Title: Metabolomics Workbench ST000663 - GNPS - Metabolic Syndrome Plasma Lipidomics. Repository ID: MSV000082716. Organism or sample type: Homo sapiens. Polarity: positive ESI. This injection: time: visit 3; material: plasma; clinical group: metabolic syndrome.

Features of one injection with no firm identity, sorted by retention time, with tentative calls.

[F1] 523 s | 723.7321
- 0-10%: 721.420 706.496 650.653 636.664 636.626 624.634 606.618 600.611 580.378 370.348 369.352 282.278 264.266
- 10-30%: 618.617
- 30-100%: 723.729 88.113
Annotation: By mass alone: 88.113 C5H14N+. Ranked ion formulas (unconfirmed): C46H95N2O3+, score 0.22. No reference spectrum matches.

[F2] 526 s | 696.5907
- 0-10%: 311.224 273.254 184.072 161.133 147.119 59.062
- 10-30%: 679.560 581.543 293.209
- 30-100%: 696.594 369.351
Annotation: Ion C45H78NO4+, likely [M+NH4]+ of C45H74O4; structure open. Class: Steroids and steroid derivatives. This scan alone may not settle the call.
Peak assignments: 696.594 C45H78NO4+ (precursor) | 369.351 C27H45+ | 293.209 C18H29O3+ | 161.133 C12H17+

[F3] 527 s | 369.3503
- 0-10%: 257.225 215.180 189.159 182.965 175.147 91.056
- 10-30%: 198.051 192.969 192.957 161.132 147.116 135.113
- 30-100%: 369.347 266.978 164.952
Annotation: By mass alone: 161.132 C12H17+, 147.116 C11H15+. Formula: undetermined. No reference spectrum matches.

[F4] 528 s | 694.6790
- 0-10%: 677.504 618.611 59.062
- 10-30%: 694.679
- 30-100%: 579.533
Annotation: Reads as inorganic or metal-containing ion.

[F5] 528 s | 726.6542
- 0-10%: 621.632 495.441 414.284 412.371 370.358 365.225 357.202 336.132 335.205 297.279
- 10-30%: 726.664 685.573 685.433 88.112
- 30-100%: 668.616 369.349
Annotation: Ion formula probably C44H88NO6+. This scan alone may not settle the call.
Peak assignments: 726.664 C44H88NO6+ (precursor) | 668.616 C41H82NO5+ | 495.441 C31H59O4+ | 369.349 C27H45+ | 88.112 C5H14N+

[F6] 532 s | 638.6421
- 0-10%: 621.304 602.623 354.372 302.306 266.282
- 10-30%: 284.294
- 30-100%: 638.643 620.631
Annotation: Probably Cer 41:0;O2, C41H83NO3, as [M+H]+.
Peak assignments: 638.643 C41H84NO3+ (precursor) | 620.631 C41H82NO2+ | 602.623 C41H80NO+ | 354.372 C23H48NO+ | 284.294 C18H38NO+

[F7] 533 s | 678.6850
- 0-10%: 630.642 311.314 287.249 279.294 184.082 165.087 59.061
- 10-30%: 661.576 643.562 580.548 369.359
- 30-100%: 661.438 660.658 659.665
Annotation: Reads as inorganic or metal-containing ion. This scan alone may not settle the call.

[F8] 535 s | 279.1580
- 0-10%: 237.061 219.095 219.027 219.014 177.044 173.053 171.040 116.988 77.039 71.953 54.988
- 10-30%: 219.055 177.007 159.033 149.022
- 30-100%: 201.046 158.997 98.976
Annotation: Probably not a sample metabolite as such: calcium adduct ion, CaC10H27N2O4+.

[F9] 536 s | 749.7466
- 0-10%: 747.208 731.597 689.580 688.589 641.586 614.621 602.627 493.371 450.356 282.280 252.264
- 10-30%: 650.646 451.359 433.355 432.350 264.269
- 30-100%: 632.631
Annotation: Ranked ion formulas (unconfirmed): C48H97N2O3+, score 0.36. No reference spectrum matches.

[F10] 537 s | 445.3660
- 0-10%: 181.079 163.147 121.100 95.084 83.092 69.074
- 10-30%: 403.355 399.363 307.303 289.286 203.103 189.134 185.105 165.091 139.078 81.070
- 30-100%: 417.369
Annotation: Losses from the precursor: C2H2O to 403.355, CH2O2 to 399.363. By mass alone: 81.070 C6H9+. Formula: undetermined. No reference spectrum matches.

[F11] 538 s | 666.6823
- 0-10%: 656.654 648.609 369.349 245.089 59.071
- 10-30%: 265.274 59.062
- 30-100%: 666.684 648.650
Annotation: Reads as inorganic or metal-containing ion. This scan alone may not settle the call.

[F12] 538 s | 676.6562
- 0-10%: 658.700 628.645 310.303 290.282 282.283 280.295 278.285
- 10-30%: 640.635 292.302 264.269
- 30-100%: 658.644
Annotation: Ion formula C44H86NO3+; adduct and structure open. This scan alone may not settle the call.

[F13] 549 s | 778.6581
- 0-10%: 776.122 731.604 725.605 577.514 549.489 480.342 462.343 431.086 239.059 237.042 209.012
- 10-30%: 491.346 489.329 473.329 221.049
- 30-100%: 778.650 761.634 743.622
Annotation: Losses from the precursor: NH3 to 761.634, H2O + NH3 to 743.622. Formula: undetermined. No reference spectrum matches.

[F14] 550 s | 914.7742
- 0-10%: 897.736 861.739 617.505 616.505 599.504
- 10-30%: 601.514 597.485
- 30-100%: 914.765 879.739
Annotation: Losses from the precursor: H2O + NH3 to 879.739. Formula: undetermined. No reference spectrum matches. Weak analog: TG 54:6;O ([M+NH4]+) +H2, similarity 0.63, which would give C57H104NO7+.

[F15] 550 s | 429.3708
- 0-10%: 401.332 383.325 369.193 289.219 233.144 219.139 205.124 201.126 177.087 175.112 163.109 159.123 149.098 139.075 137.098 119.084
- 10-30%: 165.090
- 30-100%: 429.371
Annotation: Ion formula C29H49O2+; adduct and structure open.

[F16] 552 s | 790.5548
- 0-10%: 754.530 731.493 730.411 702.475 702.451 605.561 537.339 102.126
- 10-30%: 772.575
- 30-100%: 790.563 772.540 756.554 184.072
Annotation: Ion formula probably C42H81NO10P+.

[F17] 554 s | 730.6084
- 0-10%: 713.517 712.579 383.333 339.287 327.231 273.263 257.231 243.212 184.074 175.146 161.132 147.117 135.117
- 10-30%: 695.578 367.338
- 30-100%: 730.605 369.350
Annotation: Ranked ion formulas (unconfirmed): C42H85NO6P+, score 0.69. If C42H85NO6P+: peaks explained: 695.578 C42H80O5P+, 369.350 C27H45+, 367.338 C27H43+, 184.074 C5H15NO4P+, 161.132 C12H17+. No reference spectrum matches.

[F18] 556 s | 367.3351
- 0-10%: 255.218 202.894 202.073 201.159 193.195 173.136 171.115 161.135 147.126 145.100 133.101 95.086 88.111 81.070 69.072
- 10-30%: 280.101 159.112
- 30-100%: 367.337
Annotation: Ion formula probably C27H43+.

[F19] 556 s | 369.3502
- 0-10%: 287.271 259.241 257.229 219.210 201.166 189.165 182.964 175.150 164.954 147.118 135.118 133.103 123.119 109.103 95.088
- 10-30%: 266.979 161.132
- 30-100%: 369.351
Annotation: Ion formula C27H45+; adduct and structure open. May be an in-source fragment.

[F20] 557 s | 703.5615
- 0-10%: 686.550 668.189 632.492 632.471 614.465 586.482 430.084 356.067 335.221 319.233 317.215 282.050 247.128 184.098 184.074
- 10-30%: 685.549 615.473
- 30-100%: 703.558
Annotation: Ranked ion formulas (unconfirmed): C42H75N2O6+, score 0.20. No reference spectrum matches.

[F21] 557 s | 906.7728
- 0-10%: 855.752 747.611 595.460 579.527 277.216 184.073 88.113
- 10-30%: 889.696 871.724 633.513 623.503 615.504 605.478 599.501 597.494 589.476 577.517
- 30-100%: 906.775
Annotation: Ion formula C55H104NO8+; adduct and structure open. This scan alone may not settle the call.
Peak assignments: 906.775 C55H104NO8+ (precursor) | 747.611 C46H83O7+ | 605.478 C37H65O6+ | 595.460 C35H63O7+ | 577.517 C37H69O4+ | 277.216 C18H29O2+ | 184.073 C9H12O4+•

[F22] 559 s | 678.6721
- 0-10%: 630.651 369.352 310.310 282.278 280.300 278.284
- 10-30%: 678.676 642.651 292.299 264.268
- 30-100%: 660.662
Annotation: Tentatively the lipid Cer 44:1;O2 (C44H87NO3, [M+H]+).
Peak assignments: 678.676 C44H88NO3+ (precursor) | 660.662 C44H86NO2+ | 642.651 C44H84NO+ | 310.310 C20H40NO+ | 292.299 C20H38N+ | 264.268 C18H34N+

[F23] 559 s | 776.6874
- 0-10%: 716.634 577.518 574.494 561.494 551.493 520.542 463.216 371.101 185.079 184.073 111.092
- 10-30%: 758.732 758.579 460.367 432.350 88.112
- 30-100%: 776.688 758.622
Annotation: By mass alone: 111.092 C6H11N2+, 88.112 C5H14N+. Formula: undetermined. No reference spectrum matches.

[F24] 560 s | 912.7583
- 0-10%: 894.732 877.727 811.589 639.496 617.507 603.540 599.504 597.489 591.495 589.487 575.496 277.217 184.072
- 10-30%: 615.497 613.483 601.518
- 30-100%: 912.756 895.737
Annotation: Losses from the precursor: NH3 to 895.737, H2O + NH3 to 877.727. Formula: undetermined. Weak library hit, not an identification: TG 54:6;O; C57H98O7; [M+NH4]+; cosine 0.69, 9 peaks. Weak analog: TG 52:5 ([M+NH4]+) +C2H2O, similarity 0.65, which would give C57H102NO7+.

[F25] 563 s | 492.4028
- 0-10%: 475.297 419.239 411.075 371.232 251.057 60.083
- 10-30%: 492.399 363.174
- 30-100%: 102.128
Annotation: By mass alone: 102.128 C6H16N+. Ranked ion formulas (unconfirmed): C30H54NO4+, score 0.24. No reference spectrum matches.
